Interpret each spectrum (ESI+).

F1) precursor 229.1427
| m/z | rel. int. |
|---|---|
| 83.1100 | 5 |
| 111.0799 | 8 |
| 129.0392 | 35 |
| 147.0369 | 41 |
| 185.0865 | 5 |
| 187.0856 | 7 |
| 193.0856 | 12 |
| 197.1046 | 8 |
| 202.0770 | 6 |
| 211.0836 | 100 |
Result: Best ion formula, uncertain: C12H21O4+. A better scan would help confirm this. Some main peaks are unassigned, so the spectrum may be mixed. Observed at 614 s.

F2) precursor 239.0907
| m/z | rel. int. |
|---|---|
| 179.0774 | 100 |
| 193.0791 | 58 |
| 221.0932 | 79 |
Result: Best ion formula, uncertain: C12H15O5+. A better scan would help confirm this. Some main peaks are unassigned, so the spectrum may be mixed. Observed at 618 s.

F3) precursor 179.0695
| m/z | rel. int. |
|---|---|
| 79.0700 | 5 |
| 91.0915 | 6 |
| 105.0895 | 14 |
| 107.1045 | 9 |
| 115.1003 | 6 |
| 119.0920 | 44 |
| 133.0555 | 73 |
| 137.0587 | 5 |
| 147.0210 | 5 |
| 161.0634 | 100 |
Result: Best ion formula, uncertain: C10H11O3+. A better scan would help confirm this. Some main peaks are unassigned, so the spectrum may be mixed. Observed at 617 s.

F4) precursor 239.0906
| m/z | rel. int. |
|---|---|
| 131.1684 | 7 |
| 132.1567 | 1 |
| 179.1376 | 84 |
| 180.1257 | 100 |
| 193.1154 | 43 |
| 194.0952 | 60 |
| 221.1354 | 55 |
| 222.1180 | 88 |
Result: Best ion formula, uncertain: C12H15O5+. A better scan would help confirm this. Some main peaks are unassigned, so the spectrum may be mixed. Observed at 616 s.

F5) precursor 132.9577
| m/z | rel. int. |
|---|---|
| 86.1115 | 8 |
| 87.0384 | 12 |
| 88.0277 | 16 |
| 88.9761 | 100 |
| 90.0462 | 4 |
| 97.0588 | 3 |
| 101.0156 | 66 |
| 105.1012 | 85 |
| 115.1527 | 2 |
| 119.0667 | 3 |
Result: Likely inorganic or metal-containing ion. A better scan would help confirm this. Observed at 615 s.

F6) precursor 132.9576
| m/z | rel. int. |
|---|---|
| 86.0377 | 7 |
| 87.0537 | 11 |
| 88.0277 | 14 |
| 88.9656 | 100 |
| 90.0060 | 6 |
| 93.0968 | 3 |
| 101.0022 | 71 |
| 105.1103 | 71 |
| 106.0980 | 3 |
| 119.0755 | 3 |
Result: Likely inorganic or metal-containing ion. A better scan would help confirm this. Observed at 614 s.

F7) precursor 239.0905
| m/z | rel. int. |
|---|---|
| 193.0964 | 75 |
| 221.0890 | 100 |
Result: Best ion formula, uncertain: C12H15O5+. A better scan would help confirm this. Some main peaks are unassigned, so the spectrum may be mixed. Observed at 614 s.

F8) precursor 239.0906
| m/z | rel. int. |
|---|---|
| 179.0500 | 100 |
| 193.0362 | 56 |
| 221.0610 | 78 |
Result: Composition C12H15O5+; not identified further. A better scan would help confirm this. Some main peaks are unassigned, so the spectrum may be mixed. Observed at 616 s.

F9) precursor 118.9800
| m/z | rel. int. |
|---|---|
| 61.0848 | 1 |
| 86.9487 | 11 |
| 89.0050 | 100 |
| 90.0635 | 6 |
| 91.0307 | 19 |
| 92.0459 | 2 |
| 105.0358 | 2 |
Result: Likely inorganic or metal-containing ion. A better scan would help confirm this. Observed at 615 s.

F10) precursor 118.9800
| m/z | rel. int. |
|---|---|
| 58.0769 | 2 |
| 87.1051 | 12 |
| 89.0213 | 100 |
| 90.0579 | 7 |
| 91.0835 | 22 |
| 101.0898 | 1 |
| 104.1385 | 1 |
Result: Likely inorganic or metal-containing ion. A better scan would help confirm this. Observed at 616 s.

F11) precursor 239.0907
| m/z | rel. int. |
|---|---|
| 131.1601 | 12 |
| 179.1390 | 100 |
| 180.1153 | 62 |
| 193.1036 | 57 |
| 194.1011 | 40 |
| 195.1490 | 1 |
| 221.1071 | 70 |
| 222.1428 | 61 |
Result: Composition C12H15O5+; not identified further. A better scan would help confirm this. Some main peaks are unassigned, so the spectrum may be mixed. Observed at 616 s.

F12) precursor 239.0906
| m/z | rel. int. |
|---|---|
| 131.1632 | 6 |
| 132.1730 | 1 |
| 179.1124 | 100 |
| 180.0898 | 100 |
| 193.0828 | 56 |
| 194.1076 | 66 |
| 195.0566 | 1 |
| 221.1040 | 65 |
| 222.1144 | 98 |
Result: Best ion formula, uncertain: C12H15O5+. A better scan would help confirm this. Some main peaks are unassigned, so the spectrum may be mixed. Observed at 617 s.

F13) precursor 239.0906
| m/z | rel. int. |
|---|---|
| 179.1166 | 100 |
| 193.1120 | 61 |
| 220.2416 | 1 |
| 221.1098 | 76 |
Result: Best ion formula, uncertain: C12H15O5+. A better scan would help confirm this. Some main peaks are unassigned, so the spectrum may be mixed. Observed at 617 s.

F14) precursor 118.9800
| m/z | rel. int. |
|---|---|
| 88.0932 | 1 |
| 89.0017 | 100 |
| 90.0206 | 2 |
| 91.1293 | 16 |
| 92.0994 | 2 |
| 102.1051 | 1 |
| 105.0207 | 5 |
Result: Likely inorganic or metal-containing ion. A better scan would help confirm this. Observed at 614 s.

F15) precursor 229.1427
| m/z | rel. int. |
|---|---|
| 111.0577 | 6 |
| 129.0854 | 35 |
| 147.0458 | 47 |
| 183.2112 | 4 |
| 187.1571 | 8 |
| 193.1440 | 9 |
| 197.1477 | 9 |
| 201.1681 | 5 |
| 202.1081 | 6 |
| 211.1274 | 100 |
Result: Best ion formula, uncertain: C12H21O4+. A better scan would help confirm this. Some main peaks are unassigned, so the spectrum may be mixed. Observed at 615 s.

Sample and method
Species: Homo sapiens
MS platform: LTQ Orbitrap Velos (Thermo Scientific)
Study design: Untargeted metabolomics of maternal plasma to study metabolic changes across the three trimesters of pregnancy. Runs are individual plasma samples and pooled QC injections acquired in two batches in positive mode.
Material: maternal plasma
Project: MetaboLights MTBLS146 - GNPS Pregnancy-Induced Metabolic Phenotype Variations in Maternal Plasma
Keywords: Homo sapiens
